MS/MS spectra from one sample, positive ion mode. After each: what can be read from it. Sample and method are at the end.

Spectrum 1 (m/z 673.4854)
575.5032 7 C37H67O4+ loss of H3PO4
545.3110 5
528.3036 7
527.3000 29
489.2478 14
472.2411 5
471.2373 27
433.1855 17
416.1786 6
415.1749 35
324.1882 10
323.1848 86 C18H27O5+
268.1256 10
267.1222 100 C14H19O5+
219.1743 14 C15H23O+
163.1117 29 C11H15O+
161.0808 6 C7H13O4+
149.0597 13 C9H9O2+
107.0490 14 C7H7O+
101.0596 6 C5H9O2+
95.0854 4 C7H11+
83.0492 11 C5H7O+
Which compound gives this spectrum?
Best ion formula, uncertain: C37H70O8P+. A better scan would help confirm this. Eluted at 5.6 min.

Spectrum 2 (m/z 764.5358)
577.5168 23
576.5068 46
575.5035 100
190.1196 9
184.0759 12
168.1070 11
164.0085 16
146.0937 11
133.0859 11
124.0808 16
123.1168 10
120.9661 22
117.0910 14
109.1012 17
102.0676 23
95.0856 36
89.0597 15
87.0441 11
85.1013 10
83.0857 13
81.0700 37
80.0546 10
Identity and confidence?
Low-mass fragments fit 123.1168 C9H15+, 109.1012 C8H13+, 95.0856 C7H11+, 89.0597 C4H9O2+, 87.0441 C4H7O2+, 85.1013 C6H13+, 83.0857 C6H11+, 81.0700 C6H9+. No formula scored well. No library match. Eluted at 5.6 min.

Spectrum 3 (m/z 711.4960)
601.5168 37 C39H69O4+
600.5065 54
599.5027 100 C39H67O4+
598.4886 13
337.2728 11 C21H37O3+
263.2368 11 C18H31O+
169.0260 17 C4H10O5P+
135.1169 13 C10H15+
134.9817 20
133.1028 12
123.1182 15
121.1012 18 C9H13+
119.0855 10 C9H11+
112.9998 11 CH6O4P+
109.1012 30 C8H13+
107.0855 16 C8H11+
95.0855 65 C7H11+
93.0699 24 C7H9+
91.0542 12 C7H7+
83.0856 14 C6H11+
81.0700 67 C6H9+
79.0544 17 C6H7+
What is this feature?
Likely CCCCCC=CCC=CCCCCCCCC(=O)OCC(COP(=O)(O)OC)OC(=O)CCCCCCCC=CCC=CCCCCC or a close isomer (C40H71O8P, [M+H]+). Eluted at 5.6 min.
Possible structures for C40H71O8P [M+H]+ (probability): CCCCCC=CCC=CCCCCCCCC(=O)OCC(COP(=O)(O)OC)OC(=O)CCCCCCCC=CCC=CCCCCC, p=0.22; other, p=0.78

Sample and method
Sample origin: Zea mays with Bacillus subtilis
MS platform: Q-Exactive
Preparation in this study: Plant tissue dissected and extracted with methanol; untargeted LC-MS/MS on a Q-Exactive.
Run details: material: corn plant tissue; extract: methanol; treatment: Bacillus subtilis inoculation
Dataset: Corn-Bacillus Interaction V
Tags: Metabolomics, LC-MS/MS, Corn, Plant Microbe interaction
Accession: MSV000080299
